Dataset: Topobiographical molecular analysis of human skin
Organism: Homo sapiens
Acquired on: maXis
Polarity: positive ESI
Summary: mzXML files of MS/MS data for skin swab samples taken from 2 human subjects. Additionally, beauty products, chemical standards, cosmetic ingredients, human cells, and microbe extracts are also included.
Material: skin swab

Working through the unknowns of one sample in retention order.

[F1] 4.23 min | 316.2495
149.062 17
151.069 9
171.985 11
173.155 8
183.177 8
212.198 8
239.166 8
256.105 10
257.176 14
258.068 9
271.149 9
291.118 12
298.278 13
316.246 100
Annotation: Best ion formula, uncertain: C17H34NO4+. A better scan would help confirm this.

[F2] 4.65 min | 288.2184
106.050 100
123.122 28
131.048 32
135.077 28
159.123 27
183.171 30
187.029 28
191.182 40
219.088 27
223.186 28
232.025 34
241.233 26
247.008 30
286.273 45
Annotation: Best ion formula, uncertain: C15H30NO4+.

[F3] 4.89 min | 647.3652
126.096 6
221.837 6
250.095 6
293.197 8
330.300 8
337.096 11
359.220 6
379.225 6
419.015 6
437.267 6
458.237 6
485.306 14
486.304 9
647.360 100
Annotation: Best ion formula, uncertain: C30H56NaO13+. Another ion of the same compound would help confirm this.

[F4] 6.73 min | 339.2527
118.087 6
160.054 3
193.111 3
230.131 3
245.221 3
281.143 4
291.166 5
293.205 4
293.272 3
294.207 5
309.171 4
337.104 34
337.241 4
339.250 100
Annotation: Best ion formula, uncertain: C18H36NaO4+. Another ion of the same compound would help confirm this.

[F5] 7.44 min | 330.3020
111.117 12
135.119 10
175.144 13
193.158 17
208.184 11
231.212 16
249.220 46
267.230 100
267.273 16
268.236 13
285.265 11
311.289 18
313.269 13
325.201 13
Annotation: Best ion formula, uncertain: C19H40NO3+.
Assigned peaks: 111.117 C8H15+; 231.212 C17H27+ (C2H13NO3 lost); 249.220 C17H29O+ (C2H11NO2 lost); 267.230 C17H31O2+ (C2H9NO lost); 313.269 C19H37O3+ (NH3 lost)

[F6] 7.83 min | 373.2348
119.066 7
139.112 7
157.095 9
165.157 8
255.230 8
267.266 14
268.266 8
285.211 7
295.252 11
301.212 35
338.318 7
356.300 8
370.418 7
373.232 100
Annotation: Best ion formula, uncertain: C21H34NaO4+.

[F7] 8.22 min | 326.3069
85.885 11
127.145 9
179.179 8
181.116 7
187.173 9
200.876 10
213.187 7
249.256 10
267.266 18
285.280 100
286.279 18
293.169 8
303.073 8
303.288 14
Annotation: Best ion formula, uncertain: C20H40NO2+.
Assigned peaks: 179.179 C13H23+; 249.256 C18H33+ (C2H7NO2 lost); 267.266 C18H35O+ (C2H5NO lost); 285.280 C18H37O2+ (C2H3N lost)

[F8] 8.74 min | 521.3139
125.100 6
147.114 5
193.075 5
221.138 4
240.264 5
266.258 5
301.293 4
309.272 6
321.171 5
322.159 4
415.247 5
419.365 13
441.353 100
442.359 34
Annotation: [M+Na]+ of C24H50O8S; a weak lead is CCCCCCCCCCCCCCCCOCCOCCOCCOCCOS(=O)(=O)O or something close to it. Another ion of the same compound would help confirm this.
Assigned peaks: 221.138 C10H21O5+; 301.293 C19H41S+; 309.272 C18H38NaO2+; 321.171 C15H29O5S+; 441.353 C24H50NaO5+ (SO3 lost)
